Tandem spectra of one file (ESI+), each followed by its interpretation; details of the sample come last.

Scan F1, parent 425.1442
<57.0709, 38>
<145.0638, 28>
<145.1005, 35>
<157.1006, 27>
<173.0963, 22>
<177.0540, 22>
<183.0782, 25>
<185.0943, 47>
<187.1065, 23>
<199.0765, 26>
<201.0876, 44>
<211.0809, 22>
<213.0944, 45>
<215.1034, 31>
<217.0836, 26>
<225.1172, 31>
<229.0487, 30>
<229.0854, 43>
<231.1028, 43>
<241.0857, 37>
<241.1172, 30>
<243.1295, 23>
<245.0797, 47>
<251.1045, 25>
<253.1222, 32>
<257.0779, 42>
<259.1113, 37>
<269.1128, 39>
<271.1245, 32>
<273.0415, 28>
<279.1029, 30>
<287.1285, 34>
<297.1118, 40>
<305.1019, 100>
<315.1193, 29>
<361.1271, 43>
The ion is C20H25O10+.

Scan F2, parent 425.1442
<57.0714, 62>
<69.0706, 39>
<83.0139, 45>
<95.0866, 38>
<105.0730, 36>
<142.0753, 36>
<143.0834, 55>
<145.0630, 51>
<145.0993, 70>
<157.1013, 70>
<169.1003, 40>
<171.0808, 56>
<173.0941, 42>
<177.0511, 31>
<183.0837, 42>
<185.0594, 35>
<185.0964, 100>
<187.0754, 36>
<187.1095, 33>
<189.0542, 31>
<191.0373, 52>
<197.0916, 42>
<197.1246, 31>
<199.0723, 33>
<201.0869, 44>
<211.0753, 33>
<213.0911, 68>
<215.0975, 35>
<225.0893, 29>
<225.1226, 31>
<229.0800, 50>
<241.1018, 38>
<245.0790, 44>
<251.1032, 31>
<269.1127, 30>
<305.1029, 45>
Best ion formula, uncertain: C20H25O10+. A better scan would help confirm this. Much of the strong signal is not assigned to this ion.

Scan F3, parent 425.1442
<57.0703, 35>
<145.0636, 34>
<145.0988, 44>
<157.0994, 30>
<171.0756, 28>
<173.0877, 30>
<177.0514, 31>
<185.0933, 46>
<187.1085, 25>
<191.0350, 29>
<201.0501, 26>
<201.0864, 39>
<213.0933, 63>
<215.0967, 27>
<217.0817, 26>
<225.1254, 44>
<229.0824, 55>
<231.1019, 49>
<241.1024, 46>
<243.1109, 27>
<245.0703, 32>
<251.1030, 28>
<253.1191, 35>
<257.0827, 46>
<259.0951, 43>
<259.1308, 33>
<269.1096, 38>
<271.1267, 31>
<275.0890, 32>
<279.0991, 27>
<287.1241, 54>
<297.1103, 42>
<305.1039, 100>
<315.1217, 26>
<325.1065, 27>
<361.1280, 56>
Best ion formula, uncertain: C20H25O10+. A better scan would help confirm this. Much of the strong signal is not assigned to this ion.

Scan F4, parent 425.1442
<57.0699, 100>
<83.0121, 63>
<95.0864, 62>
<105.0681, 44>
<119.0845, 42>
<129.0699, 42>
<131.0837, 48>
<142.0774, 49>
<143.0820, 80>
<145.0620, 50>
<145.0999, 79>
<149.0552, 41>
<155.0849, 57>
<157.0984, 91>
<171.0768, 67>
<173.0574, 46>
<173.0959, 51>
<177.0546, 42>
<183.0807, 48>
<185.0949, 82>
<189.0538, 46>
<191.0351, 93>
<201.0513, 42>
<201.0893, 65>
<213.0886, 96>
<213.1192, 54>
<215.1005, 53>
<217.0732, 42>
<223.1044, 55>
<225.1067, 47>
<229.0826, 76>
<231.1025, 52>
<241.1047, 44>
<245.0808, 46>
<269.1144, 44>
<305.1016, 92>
Best ion formula, uncertain: C20H25O10+. A better scan would help confirm this.

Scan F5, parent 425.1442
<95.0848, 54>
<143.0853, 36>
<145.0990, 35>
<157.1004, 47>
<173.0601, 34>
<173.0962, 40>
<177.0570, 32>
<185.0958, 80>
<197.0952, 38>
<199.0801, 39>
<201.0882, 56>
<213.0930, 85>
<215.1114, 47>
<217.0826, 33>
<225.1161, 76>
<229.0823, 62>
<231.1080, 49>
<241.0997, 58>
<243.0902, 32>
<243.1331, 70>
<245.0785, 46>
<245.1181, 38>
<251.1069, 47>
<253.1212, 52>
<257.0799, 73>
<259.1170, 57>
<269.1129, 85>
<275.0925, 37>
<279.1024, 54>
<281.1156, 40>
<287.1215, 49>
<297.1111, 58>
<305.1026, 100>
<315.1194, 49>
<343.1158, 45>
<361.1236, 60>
Best ion formula, uncertain: C20H25O10+. A better scan would help confirm this.

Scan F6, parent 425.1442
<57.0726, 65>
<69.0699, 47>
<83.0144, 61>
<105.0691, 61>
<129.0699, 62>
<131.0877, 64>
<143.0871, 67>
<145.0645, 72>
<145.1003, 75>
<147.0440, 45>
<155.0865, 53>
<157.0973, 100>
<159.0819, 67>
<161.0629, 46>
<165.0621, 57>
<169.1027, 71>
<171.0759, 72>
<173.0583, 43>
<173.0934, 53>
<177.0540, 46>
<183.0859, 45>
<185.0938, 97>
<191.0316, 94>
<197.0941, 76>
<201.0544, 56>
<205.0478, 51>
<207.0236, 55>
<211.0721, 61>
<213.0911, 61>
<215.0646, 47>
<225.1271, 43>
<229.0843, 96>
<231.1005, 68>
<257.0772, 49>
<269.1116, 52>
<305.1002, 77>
Best ion formula, uncertain: C20H25O10+. A better scan would help confirm this.

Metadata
Species: Ginkgo biloba
Instrument: 6520B Q-TOF LC/MS
Study design: A spectral library of purified compounds isolated from Ginkgo biloba leaf, each run being one pure compound measured by MS/MS. There is no experimental comparison between conditions.
Run details: run type: standard
Data set: MS/MS spectra of 48 purified compounds from Ginkgo Biloba
